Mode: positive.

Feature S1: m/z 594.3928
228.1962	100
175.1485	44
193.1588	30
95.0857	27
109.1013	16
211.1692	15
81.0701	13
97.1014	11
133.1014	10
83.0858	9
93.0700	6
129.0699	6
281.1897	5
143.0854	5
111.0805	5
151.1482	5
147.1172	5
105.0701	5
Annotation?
Small ions: 151.1482 C11H19+, 147.1172 C11H15+, 143.0854 C11H11+, 133.1014 C10H13+, 129.0699 C10H9+, 111.0805 C7H11O+, 109.1013 C8H13+, 105.0701 C8H9+, 97.1014 C7H13+, 95.0857 C7H11+, 93.0700 C7H9+, 83.0858 C6H11+, 81.0701 C6H9+. Formula candidates: C33H57NO6P+ 0.28. RT 11.3 min.

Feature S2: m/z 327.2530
95.0856	100	C7H11+
81.0701	91	C6H9+
217.1952	88	C16H25+
235.2058	55	C16H27O+
109.1013	55	C8H13+
226.2167	51
121.1012	47	C9H13+
135.1168	46	C10H15+
133.1012	39	C10H13+
93.0700	35	C7H9+
197.1534	33	C12H21O2+
161.1325	32	C12H17+
309.2429	31	C19H33O3+
123.1168	30	C9H15+
119.0856	29	C9H11+
107.0856	29	C8H11+
147.1168	26	C11H15+
79.0544	24	C6H7+
What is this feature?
Tentatively the lipid MG 16:2 (C19H34O4, [M+H]+). RT 9.7 min.

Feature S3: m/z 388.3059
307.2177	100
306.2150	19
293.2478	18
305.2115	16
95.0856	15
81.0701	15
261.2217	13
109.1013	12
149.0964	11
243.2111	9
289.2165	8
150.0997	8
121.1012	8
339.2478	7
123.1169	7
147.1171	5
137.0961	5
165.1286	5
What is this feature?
Tentative composition C21H42NO5+. Another ion of the same compound would help confirm this. Much of the strong signal is not assigned to this ion. RT 10.7 min.

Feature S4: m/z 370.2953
121.0649	100	C8H9O+
227.1280	96	C12H19O4+
321.2065	81
165.0912	65	C10H13O2+
89.0598	38
289.1806	29
133.0860	25
93.0700	17	C7H9+
91.0543	9	C7H7+
95.0856	9	C7H11+
85.1013	9	C6H13+
139.0755	9	C8H11O2+
119.0857	9	C9H11+
173.1326	8	C13H17+
153.0912	8	C9H13O2+
81.0701	7	C6H9+
191.1067	7	C12H15O2+
147.0805	6	C10H11O+
What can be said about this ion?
C21H40NO4+; most likely C21H36O4 as [M+NH4]+. No structure assigned. RT 10.7 min.

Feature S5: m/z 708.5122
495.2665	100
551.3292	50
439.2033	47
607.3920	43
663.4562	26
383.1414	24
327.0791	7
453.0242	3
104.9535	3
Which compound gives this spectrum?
Formula candidates: C44H71NO4P+ 0.14. RT 12.9 min.

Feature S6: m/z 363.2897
331.2634	100	C22H35O2+
303.2684	24	C21H35O+
363.2888	8	precursor
191.1431	7	C13H19O+
133.1014	6	C10H13+
119.0858	5	C9H11+
107.0857	5	C8H11+
121.1013	4	C9H13+
348.0540	4
81.0703	4
175.1485	4
135.1169	4
95.0857	4
135.0807	4
163.1482	4
147.1172	3
221.1322	3
161.1329	3
Identity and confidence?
C23H39O3+; most likely C23H38O3 as [M+H]+. No structure assigned. RT 11.2 min.

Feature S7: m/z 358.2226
207.1018	100
239.1280	82	C13H19O4+
165.0912	54	C10H13O2+
179.1068	9	C11H15O2+
137.0962	8	C9H13O+
323.2217	6
225.1123	6	C12H17O4+
81.0701	4
133.1013	4
135.0806	4
291.1954	3
109.1013	3
91.0542	3
153.0911	3
119.0856	3
157.1013	3
93.0700	3
95.0856	2
Annotation?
C18H32NO6+; most likely C18H28O6 as [M+NH4]+. No structure assigned. RT 9.6 min.

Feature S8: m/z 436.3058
109.0649	100	C7H9O+
199.1117	27	C14H15O+
149.0963	26	C10H13O+
295.1698	23
81.0701	22	C6H9+
359.2212	21	C22H31O4+
327.1953	20
147.0805	19	C10H11O+
107.0492	17	C7H7O+
109.1014	17	C8H13+
121.0649	16	C8H9O+
135.0807	13	C9H11O+
159.0807	13	C11H11O+
107.0856	13	C8H11+
95.0855	13	C7H11+
181.0859	13	C10H13O3+
185.0960	12	C13H13O+
133.1010	11	C10H13+
Best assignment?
Tentative composition C25H42NO5+. RT 10.8 min.

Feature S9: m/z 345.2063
282.2148	100
345.2058	81	precursor
310.2100	44
97.0649	37	C6H9O+
313.1800	35	C20H25O3+
119.0856	33	C9H11+
161.0962	32	C11H13O+
81.0701	29	C6H9+
187.1117	28	C13H15O+
109.0649	28	C7H9O+
133.1013	27	C10H13+
131.0856	27	C10H11+
327.1956	25	C21H27O3+
93.0700	25	C7H9+
107.0856	25	C8H11+
91.0543	25	C7H7+
295.1689	25	C20H23O2+
105.0700	25	C8H9+
What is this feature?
Composition C21H29O4+; not identified further. RT 9.7 min.

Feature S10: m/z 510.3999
117.0547	100	C5H9O3+
89.0598	42	C4H9O2+
311.1704	22	C13H27O8+
133.0861	17	C6H13O3+
161.0813	8	C7H13O4+
85.1013	7	C6H13+
131.0704	6	C6H11O3+
177.1129	6	C8H17O4+
87.0440	5	C4H7O2+
510.4008	5	precursor
257.2483	4
301.2731	4
149.0963	3
Identity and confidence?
[M+NH4]+ of C26H52O8; a weak lead is CCCCCCCCCCCCCOCCOCCOCCOCCOCCOCC(=O)OC or something close to it. RT 11.1 min.
Ranked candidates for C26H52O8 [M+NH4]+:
- CCCCCCCCCCCCCOCCOCCOCCOCCOCCOCC(=O)OC (0.51)
- other (0.49)

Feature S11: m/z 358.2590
130.0500	100	C5H8NO3+
148.0605	100	C5H10NO4+
84.0446	42	C4H6NO+
102.0551	30	C4H8NO2+
155.1067	26	C9H15O2+
109.1013	21	C8H13+
173.1175	17	C9H17O3+
187.1330	13	C10H19O3+
95.0856	13	C7H11+
291.1957	12	C18H27O3+
81.0701	10	C6H9+
102.0915	7	C5H12NO+
119.0856	6	C9H11+
107.0857	5	C8H11+
121.1013	5	C9H13+
93.0700	5	C7H9+
137.0960	5	C9H13O+
309.2078	5
Which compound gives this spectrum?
[M+H]+ of C19H35NO5; probably 2-(tetradecanoylamino)pentanedioic acid, CCCCCCCCCCCCCC(=O)NC(CCC(=O)O)C(=O)O or a near isomer. RT 10.1 min.
Ranked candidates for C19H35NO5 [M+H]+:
- 2-(tetradecanoylamino)pentanedioic acid, CCCCCCCCCCCCCC(=O)NC(CCC(=O)O)C(=O)O (0.81)
- other (0.19)

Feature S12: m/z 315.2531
95.0857	100	C7H11+
123.0805	58	C8H11O+
81.0702	52	C6H9+
131.0858	43	C10H11+
159.1171	40	C12H15+
283.2052	38
117.0700	35	C9H9+
113.0962	34	C7H13O+
145.1015	34	C11H13+
121.1014	32	C9H13+
155.1067	31	C9H15O2+
283.1695	31
85.1013	31	C6H13+
93.0701	31	C7H9+
187.1330	30	C10H19O3+
119.0856	30	C9H11+
105.0699	29	C8H9+
109.1013	27	C8H13+
Best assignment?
C18H35O4+; most likely C18H34O4 as [M+H]+. No structure assigned. RT 10.6 min.

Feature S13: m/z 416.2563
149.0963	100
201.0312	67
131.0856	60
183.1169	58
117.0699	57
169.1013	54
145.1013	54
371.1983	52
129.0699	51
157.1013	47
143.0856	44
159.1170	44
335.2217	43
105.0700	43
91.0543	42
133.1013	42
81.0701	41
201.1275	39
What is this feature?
Mass differences fit C2H7N to 371.1983. Small ions: 169.1013 C13H13+, 159.1170 C12H15+, 157.1013 C12H13+, 149.0963 C10H13O+, 145.1013 C11H13+, 143.0856 C11H11+, 133.1013 C10H13+, 131.0856 C10H11+, 129.0699 C10H9+, 117.0699 C9H9+, 105.0700 C8H9+, 91.0543 C7H7+, 81.0701 C6H9+. Formula candidates: C21H39NO5P+ 0.30. RT 10.5 min.

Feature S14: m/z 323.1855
107.0492	100	C7H7O+
161.0962	37	C11H13O+
189.0911	37	C12H13O2+
171.0805	31	C12H11O+
145.0649	26	C10H9O+
119.0856	20	C9H11+
165.0911	20	C10H13O2+
207.1017	19	C12H15O3+
133.1012	17	C10H13+
85.0649	16	C5H9O+
143.0857	16	C11H11+
147.0805	13	C10H11O+
105.0700	11	C8H9+
91.0542	10	C7H7+
95.0492	10	C6H7O+
93.0701	9	C7H9+
172.1414	9
117.0699	9	C9H9+
What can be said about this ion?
C18H27O5+; most likely C18H26O5 as [M+H]+. No structure assigned. RT 9.6 min.
Ranked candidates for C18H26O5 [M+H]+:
- COC(=O)CCCC=CCC1=CC(OC2CCCCO2)CC1=O (0.11)
- other (0.89)

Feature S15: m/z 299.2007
299.2009	100	precursor
268.1627	65
137.0598	47	C8H9O2+
250.1522	46
138.0632	43
281.1891	23
107.0856	22	C8H11+
145.1013	22	C11H13+
81.0701	18	C6H9+
95.0857	18	C7H11+
149.0963	18	C10H13O+
171.1169	17	C13H15+
119.0856	16	C9H11+
157.1014	15	C12H13+
93.0700	15	C7H9+
151.1119	15	C10H15O+
267.1962	14
197.1328	14	C15H17+
Annotation?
Composition C20H27O2+; not identified further. RT 10.1 min.

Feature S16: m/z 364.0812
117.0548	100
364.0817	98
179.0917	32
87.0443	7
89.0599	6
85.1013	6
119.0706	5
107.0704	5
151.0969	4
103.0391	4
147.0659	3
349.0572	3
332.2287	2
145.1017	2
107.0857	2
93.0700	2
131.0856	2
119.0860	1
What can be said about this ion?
Small ions: 119.0706 C5H11O3+, 117.0548 C5H9O3+, 89.0599 C4H9O2+, 87.0443 C4H7O2+, 85.1013 C6H13+. RT 11.0 min.

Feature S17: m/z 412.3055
201.1274	100	C14H17O+
183.1169	96	C14H15+
157.1013	86	C12H13+
159.1169	77	C12H15+
131.0856	71	C10H11+
117.0699	59	C9H9+
145.1012	58	C11H13+
91.0543	57	C7H7+
169.1012	55	C13H13+
105.0699	51	C8H9+
141.0699	49	C11H9+
119.0856	46	C9H11+
129.0699	44	C10H9+
147.1169	42	C11H15+
143.0856	41	C11H11+
81.0701	40	C6H9+
93.0700	39	C7H9+
187.1118	37	C13H15O+
What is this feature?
C23H42NO5+; most likely C23H38O5 as [M+NH4]+. No structure assigned. RT 10.3 min.

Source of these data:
Source given for the study: Ocean Environmental Samples
MS platform: Q Exactive
Run details: method: Q Exactive
Data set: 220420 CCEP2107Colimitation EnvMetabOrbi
